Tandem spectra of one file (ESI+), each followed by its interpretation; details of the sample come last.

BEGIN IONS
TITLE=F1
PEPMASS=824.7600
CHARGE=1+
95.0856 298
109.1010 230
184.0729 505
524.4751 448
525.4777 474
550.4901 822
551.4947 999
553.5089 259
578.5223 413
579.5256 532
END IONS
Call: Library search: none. No confident formula. Small ions: 109.1010 C8H13+, 95.0856 C7H11+. RT = 4230 s

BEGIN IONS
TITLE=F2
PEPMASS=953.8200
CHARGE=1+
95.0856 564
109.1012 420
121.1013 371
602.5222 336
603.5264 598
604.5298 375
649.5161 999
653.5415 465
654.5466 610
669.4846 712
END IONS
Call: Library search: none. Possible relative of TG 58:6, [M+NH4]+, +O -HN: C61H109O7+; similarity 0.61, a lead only. No confident formula. Small ions: 121.1013 C9H13+, 109.1012 C8H13+, 95.0856 C7H11+. RT = 4234 s

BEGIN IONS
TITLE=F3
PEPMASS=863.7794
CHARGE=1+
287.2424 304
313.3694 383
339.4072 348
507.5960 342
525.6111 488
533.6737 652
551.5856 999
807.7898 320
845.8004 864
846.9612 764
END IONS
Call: Tentative composition C53H103N2O6+. This ion alone may not settle the call. RT = 4235 s

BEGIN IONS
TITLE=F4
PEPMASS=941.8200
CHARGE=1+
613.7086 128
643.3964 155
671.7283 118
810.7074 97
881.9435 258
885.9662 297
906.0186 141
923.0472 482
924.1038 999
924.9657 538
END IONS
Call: Tentative composition C59H109N2O6+. This ion alone may not settle the call. RT = 4239 s

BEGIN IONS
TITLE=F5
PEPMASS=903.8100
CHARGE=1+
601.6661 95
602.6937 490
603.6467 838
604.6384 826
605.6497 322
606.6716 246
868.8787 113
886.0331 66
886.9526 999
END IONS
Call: Tentative composition C56H107N2O6+. This ion alone may not settle the call. RT = 4246 s.
Peaks: 601.6661 C43H85+; 603.6467 C42H83O+; 604.6384 C41H82NO+

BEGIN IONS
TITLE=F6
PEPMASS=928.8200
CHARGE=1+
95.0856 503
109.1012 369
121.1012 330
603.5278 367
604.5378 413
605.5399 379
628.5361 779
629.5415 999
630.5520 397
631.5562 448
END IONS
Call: Tentative composition C59H108NO6+. The selected precursor is its M+2 isotope peak. RT = 4255 s

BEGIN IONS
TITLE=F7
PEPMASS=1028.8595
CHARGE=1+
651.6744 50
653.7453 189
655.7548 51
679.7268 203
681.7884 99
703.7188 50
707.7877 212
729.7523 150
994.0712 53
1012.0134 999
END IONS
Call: Tentative composition C67H114NO6+. A better scan would help confirm this. Some main peaks are unassigned, so the spectrum may be mixed. RT = 4268 s

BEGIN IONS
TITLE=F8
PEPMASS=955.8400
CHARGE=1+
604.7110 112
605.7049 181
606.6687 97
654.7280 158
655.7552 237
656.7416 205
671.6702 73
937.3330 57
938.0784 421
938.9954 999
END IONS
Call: Tentative composition C60H111N2O6+. This ion alone may not settle the call. RT = 4271 s

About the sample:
Organism or sample type: Mus musculus; MERS coronavirus
Mass spectrometer: LTQ Orbitrap Velos
Run details: material: lung; time: day 7; treatment: icMERS-CoV MA1 infection, 5x10^6 pfu; method: lipidomics LC-MS/MS positive mode, LTQ Orbitrap Velos, HSS T3; dose: 5x10^6 pfu; strain: C57BL/6J-hDPP4
Data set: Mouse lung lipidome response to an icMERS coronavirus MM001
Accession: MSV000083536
